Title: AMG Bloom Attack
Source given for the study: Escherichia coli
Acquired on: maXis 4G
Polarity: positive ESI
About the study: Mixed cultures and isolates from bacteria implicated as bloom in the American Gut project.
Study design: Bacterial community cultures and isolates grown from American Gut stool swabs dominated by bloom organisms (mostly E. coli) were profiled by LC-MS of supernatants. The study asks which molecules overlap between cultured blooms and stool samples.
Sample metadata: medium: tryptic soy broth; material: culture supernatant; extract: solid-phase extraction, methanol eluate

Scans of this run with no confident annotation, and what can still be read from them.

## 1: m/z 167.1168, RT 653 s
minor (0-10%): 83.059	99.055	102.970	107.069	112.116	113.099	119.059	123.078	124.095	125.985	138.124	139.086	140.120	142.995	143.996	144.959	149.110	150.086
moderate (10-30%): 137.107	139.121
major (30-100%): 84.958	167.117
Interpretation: The ion is C9H15N2O+. A better scan would help confirm this.

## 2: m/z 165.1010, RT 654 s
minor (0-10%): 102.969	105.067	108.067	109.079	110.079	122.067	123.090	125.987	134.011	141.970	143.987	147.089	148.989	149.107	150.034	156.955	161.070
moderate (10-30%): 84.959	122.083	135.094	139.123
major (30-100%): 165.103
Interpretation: Tentative composition C9H13N2O+. A better scan would help confirm this.

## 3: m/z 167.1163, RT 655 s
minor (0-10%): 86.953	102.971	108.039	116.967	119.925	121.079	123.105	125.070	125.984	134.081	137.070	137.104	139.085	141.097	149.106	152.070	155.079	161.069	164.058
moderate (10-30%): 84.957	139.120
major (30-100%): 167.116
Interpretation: Tentative composition C9H15N2O+. A better scan would help confirm this.

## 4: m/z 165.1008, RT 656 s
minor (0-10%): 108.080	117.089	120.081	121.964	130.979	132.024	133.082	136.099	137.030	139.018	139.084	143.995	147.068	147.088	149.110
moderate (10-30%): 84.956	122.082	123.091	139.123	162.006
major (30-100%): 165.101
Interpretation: Tentative composition C9H13N2O+. A better scan would help confirm this.

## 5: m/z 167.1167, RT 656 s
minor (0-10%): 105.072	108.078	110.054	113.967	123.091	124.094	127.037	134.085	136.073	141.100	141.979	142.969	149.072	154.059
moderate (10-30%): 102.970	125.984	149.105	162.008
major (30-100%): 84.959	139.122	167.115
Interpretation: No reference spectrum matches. Formula: undetermined. Neutral losses: H2O to 149.105, CO to 139.122, CH5N to 136.073.

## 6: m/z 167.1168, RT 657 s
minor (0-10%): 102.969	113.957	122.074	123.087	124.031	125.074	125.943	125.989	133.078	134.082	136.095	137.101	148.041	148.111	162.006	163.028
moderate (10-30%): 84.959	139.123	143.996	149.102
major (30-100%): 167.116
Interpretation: Tentative composition C9H15N2O+. A better scan would help confirm this.

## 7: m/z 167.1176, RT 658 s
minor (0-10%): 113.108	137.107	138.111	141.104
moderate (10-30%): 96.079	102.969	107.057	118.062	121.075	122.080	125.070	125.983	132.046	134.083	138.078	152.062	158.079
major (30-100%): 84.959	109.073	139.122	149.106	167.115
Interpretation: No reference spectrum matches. Formula: undetermined. Neutral losses: H2O to 149.106, CO to 139.122, C3H6 to 125.070, C2H6O to 121.075. By mass alone: 113.108 C6H13N2+.

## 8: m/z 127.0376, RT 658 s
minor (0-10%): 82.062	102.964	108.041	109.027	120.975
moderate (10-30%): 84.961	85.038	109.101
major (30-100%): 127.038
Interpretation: Tentative composition C6H7O3+. A better scan would help confirm this.

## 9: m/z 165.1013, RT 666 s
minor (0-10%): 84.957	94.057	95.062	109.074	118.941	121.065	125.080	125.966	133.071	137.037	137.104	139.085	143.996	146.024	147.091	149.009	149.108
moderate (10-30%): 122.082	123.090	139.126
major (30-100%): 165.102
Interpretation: Tentative composition C9H13N2O+. A better scan would help confirm this.

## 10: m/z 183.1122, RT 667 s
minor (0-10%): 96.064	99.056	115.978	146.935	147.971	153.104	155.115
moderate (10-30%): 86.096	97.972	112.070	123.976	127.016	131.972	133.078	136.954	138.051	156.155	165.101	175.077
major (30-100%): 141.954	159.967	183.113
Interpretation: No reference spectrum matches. Formula: undetermined. Neutral losses: H2O to 165.101. By mass alone: 99.056 C4H7N2O+, 86.096 C5H12N+. Possible markers: 86.096 (leucine or isoleucine immonium).

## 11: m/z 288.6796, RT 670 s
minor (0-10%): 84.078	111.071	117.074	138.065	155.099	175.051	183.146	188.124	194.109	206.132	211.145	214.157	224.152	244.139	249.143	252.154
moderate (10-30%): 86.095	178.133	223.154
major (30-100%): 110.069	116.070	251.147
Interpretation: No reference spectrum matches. Formula: undetermined. By mass alone: 86.095 C5H12N+.

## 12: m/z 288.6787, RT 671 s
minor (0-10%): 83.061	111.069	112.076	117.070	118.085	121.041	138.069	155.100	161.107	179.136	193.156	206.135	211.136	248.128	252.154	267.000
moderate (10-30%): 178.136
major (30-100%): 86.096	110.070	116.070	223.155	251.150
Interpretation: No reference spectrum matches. Formula: undetermined. By mass alone: 86.096 C5H12N+. Possible markers: 86.096 (leucine or isoleucine immonium).

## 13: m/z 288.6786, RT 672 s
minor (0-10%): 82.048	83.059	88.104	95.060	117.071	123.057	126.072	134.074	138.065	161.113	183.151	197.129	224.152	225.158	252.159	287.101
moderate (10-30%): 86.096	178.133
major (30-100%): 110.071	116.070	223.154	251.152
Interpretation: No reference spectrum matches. Formula: undetermined. By mass alone: 86.096 C5H12N+. Possible markers: 86.096 (leucine or isoleucine immonium).

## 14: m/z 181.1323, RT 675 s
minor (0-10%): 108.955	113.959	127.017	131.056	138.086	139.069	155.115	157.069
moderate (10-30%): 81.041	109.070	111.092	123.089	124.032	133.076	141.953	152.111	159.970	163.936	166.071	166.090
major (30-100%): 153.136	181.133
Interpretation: Tentative composition C10H17N2O+. A better scan would help confirm this.

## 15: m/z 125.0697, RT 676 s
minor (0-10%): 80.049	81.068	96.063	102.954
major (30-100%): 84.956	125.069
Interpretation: Tentative composition C6H9N2O+. A better scan would help confirm this.

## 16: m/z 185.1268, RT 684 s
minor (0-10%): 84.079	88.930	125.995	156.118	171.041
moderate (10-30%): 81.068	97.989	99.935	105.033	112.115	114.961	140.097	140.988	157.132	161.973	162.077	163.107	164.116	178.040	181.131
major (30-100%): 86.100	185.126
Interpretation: Tentative composition C9H17N2O2+. A better scan would help confirm this. Some main peaks are unassigned, so the spectrum may be mixed.

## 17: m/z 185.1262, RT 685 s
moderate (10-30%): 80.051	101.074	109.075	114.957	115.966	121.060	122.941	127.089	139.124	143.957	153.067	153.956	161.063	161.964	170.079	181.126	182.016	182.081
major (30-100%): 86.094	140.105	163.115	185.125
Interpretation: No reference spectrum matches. Formula: undetermined. Neutral losses: CH3NO to 140.105.

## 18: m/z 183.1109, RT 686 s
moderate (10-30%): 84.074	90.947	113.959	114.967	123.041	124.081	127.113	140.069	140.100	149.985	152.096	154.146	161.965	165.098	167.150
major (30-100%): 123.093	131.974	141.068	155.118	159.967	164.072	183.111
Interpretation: Tentative composition C9H15N2O2+. A better scan would help confirm this.

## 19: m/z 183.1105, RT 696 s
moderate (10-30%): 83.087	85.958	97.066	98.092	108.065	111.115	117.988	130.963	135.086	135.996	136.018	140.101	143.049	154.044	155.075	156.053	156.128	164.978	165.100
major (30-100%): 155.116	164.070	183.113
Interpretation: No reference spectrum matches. Formula: undetermined. Neutral losses: H2O to 165.100, CO to 155.116. By mass alone: 108.065 C3H10NO3+, 83.087 C6H11+.

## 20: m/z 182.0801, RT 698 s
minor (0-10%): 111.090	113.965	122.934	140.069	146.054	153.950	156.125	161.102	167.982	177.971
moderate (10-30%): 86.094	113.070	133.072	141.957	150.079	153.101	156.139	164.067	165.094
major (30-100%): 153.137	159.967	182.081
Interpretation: Tentative composition C9H12NO3+. A better scan would help confirm this.

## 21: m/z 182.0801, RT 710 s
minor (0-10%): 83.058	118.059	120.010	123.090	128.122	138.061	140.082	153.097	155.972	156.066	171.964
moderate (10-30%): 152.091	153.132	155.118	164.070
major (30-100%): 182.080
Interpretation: The ion is C9H12NO3+. A better scan would help confirm this.

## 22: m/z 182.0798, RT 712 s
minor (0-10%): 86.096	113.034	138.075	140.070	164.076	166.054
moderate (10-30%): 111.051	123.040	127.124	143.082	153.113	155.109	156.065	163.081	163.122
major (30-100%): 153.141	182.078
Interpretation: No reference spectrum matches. Formula: undetermined. By mass alone: 86.096 C5H12N+. Possible markers: 86.096 (leucine or isoleucine immonium).
